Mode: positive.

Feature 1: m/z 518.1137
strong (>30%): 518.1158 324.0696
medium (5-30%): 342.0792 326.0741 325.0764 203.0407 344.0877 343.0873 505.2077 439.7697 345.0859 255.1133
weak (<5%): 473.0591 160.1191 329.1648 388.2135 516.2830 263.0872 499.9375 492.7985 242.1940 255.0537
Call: Neutral losses: C6H8O6 to 342.0792. Assigned ions: 473.0591 C22H15ClFN2O7+, 203.0407 C4H12ClN2O5+. Best ion formula, uncertain: C24H22ClFN3O7+. RT 2.8 min.
Possible structures for C24H21ClFN3O7 [M+H]+ (probability): 1-hydroxymidazolam beta-glucuronide, O=C(O)C1OC(OCc2ncc3n2-c2ccc(Cl)cc2C(c2ccccc2F)=NC3)C(O)C(O)C1O (0.32); 4-hydroxymidazolam beta-glucuronide, Cc1ncc2n1-c1ccc(Cl)cc1C(c1ccccc1F)=NC2OC1OC(C(=O)O)C(O)C(O)C1O (0.15); O=C(O)C1OC(OCc2cnc3n2-c2ccc(Cl)cc2C(c2ccccc2F)=NC3)C(O)C(O)C1O (0.10); none of these (0.43)

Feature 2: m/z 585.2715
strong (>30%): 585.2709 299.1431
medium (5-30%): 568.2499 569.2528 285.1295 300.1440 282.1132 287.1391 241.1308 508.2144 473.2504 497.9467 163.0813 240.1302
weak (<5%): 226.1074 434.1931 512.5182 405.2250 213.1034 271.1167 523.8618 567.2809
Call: Best ion formula, uncertain: C33H37N4O6+. RT 2.9 min.
Possible structures for C33H36N4O6 [M+H]+ (probability): C=CC1=C(C)C(=O)NC1=Cc1[nH]c(Cc2[nH]c(C=C3NC(=O)C(C)=C3C=C)c(C)c2CCC(=O)O)c(CCC(=O)O)c1C (0.09); C=Cc1c(Cc2[nH]c(C=C3NC(=O)C(C)=C3CCC(=O)O)c(C)c2C=C)[nH]c(C=C2NC(=O)C(C)=C2CCC(=O)O)c1C (0.04); C=Cc1c(Cc2[nH]c(C=C3NC(=O)C(CCC(=O)O)=C3C)c(C)c2C=C)[nH]c(C=C2NC(=O)C(CCC(=O)O)=C2C)c1C (0.03); none of these (0.84)

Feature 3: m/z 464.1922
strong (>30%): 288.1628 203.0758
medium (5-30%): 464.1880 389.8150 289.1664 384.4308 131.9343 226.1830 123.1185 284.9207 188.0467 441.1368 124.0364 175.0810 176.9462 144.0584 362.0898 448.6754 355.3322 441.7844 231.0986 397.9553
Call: Neutral losses: C6H8O6 to 288.1628. Likely formula C23H29NO9 ([M+H]+, ion C23H30NO9+). This scan alone may not settle the call. RT 3.0 min.
Possible structures for C23H29NO9 [M+H]+ (probability): COc1cc(C=CC=CC(=O)N2CCCCC2)ccc1OC1OC(C(=O)O)C(O)C(O)C1O (in silico) (0.18); none of these (0.82)

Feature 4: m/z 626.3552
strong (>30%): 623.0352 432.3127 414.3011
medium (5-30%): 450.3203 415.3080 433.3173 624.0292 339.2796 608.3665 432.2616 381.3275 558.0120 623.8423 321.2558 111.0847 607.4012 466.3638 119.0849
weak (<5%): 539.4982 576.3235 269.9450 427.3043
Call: Neutral losses: C6H8O6 to 450.3203. Assigned ions: 450.3203 C26H44NO5+, 432.3127 C26H42NO4+, 414.3011 C26H40NO3+. Likely formula C32H51NO11 ([M+H]+, ion C32H52NO11+). RT 3.5 min.
Possible structures for C32H51NO11 [M+H]+ (probability): Glycochenodeoxycholic acid 3-glucuronide, CC(CCC(=O)NCC(=O)O)C1CCC2C3C(O)CC4CC(OC5OC(C(=O)O)C(O)C(O)C5O)CCC4(C)C3CCC12C (0.21); none of these (0.79)

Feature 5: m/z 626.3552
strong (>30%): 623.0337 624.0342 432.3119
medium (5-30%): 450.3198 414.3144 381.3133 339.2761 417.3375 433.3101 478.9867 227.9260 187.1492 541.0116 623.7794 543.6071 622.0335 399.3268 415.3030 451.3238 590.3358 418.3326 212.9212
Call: Neutral losses: C6H8O6 to 450.3198. Best ion formula, uncertain: C32H52NO11+. This scan alone may not settle the call. Some main peaks are unassigned, so the spectrum may be mixed. RT 3.5 min.

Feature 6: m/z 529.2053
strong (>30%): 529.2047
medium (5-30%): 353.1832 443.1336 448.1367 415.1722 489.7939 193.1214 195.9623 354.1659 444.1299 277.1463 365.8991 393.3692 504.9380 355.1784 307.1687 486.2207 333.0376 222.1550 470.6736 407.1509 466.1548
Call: Best ion formula, uncertain: C26H34NaO10+. This scan alone may not settle the call. RT 3.6 min.

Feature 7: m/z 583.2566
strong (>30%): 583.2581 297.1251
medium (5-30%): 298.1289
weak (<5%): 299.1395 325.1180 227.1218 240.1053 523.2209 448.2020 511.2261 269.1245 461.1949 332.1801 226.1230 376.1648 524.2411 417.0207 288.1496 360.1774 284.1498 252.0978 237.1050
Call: Fragment formulas: 523.2209 C32H31N2O5+, 448.2020 C29H26N3O2+, 299.1395 C17H19N2O3+, 227.1218 C7H19N2O6+. Best ion formula, uncertain: C33H35N4O6+. RT 3.7 min.
Possible structures for C33H34N4O6 [M+H]+ (probability): C=CC1=C(C)C(=O)NC1=Cc1[nH]c(Cc2[nH]c3c(c2CCC(=O)O)C(C)C2=C(C=C)C(=O)NC2=C3)c(CCC(=O)O)c1C (0.08); COc1cn2c(c(Cc3c4n(cc(OC)c3=O)-c3c(ccnc3CC(C)C)C4O)c1=O)C(=O)c1ccnc(CC(C)C)c1-2 (in silico) (0.04); none of these (0.88)

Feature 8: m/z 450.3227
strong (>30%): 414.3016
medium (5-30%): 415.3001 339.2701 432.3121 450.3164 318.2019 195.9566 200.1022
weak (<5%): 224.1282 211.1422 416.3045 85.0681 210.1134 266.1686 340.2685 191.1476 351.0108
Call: Neutral losses: 2 H2O to 414.3016. Likely formula C26H43NO5 ([M+H]+, ion C26H44NO5+). RT 3.8 min.
Possible structures for C26H43NO5 [M+H]+ (probability): glycodeoxycholic acid, CC(CCC(=O)NCC(=O)O)C1CCC2C3CCC4CC(O)CCC4(C)C3CC(O)C12C (0.30); Glycohyodeoxycholic acid, CC(CCC(=O)NCC(=O)O)C1CCC2C3CC(O)C4CC(O)CCC4(C)C3CCC12C (0.06); none of these (0.64)

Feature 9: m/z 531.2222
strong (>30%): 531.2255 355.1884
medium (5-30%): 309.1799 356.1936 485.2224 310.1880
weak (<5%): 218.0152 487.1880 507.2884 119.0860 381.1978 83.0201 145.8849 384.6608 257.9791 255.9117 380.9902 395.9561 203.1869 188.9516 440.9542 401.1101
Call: Neutral losses: C6H8O6 to 355.1884. Peaks explained: 309.1799 C19H26NaO2+, 119.0860 C9H11+. Best ion formula, uncertain: C26H36NaO10+. RT 3.8 min.

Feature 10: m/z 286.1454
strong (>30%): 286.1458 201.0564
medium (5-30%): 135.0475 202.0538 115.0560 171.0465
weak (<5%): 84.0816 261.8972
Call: Composition C17H20NO3+; not identified further. This scan alone may not settle the call. RT 3.9 min.

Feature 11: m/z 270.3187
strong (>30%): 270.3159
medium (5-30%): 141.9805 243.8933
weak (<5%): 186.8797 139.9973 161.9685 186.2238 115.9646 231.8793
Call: Best ion formula, uncertain: C18H40N+. This scan alone may not settle the call. RT 4.1 min.

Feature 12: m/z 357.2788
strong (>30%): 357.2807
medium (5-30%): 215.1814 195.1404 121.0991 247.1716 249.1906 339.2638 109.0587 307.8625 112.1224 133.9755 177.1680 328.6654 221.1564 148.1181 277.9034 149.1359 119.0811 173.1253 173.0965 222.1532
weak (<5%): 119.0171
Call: Best ion formula, uncertain: C24H37O2+. RT 4.1 min.

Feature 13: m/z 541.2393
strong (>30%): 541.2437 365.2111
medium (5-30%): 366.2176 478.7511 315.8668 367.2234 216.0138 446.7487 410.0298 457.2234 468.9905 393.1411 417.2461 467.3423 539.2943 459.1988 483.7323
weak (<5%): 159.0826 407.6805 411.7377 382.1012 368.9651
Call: Neutral losses: C6H8O6 to 365.2111. Best ion formula, uncertain: C28H38NaO9+. RT 4.4 min.

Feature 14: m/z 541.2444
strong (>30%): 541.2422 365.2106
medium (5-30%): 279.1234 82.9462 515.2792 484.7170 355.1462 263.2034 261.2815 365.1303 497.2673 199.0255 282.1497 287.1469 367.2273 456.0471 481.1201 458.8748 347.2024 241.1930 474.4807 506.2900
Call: Neutral losses: C6H8O6 to 365.2106. Best ion formula, uncertain: C28H38NaO9+. This scan alone may not settle the call. RT 4.4 min.

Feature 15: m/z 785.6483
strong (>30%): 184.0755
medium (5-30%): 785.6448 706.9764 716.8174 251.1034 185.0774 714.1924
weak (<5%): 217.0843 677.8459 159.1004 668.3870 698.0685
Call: Probably SM 40:2;O2, C45H89N2O6P, as [M+H]+. RT 4.5 min.

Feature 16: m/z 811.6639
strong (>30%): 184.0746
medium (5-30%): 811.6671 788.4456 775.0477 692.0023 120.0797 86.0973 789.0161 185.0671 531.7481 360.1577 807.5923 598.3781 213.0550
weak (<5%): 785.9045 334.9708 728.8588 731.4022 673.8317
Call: Assigned ions: 120.0797 C8H10N+, 86.0973 C5H12N+. Best ion formula, uncertain: C47H92N2O6P+. RT 4.5 min.

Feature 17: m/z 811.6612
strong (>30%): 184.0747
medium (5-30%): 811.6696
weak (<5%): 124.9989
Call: Best ion formula, uncertain: C47H92N2O6P+. RT 4.5 min.

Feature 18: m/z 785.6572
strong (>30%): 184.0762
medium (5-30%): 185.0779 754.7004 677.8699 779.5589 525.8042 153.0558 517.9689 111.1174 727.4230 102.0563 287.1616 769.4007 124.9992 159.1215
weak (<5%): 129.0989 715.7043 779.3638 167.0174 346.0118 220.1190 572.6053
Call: Likely formula C45H89N2O6P ([M+H]+, ion C45H90N2O6P+). RT 4.5 min.

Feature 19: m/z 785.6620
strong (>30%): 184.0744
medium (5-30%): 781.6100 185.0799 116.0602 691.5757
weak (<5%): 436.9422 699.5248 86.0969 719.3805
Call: A weak lead: SM 40:2;O2, C45H89N2O6P, [M+H]+. This scan alone may not settle the call. RT 4.6 min.

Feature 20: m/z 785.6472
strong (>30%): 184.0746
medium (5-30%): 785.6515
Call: Probably SM 40:2;O2, C45H89N2O6P, as [M+H]+. RT 4.6 min.

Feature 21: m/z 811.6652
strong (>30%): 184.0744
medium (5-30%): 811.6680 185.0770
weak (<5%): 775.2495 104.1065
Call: Likely formula C47H91N2O6P ([M+H]+, ion C47H92N2O6P+). Likely class: Sphingolipids. RT 4.6 min.

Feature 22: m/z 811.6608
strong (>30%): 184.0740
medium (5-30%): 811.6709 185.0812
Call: Likely formula C47H91N2O6P ([M+H]+, ion C47H92N2O6P+). This scan alone may not settle the call. RT 4.7 min.

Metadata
Organism: Homo sapiens
Acquired on: maXis
Preparation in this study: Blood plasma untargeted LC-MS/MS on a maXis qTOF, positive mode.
Method: LC-MS/MS positive mode maXis
Material: blood plasma
Treatment: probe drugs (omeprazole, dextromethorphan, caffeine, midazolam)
Clinical group: before antibiotics
Time: 120 min after dosing
Data set: INN - Drug Metabolism Blood
MassIVE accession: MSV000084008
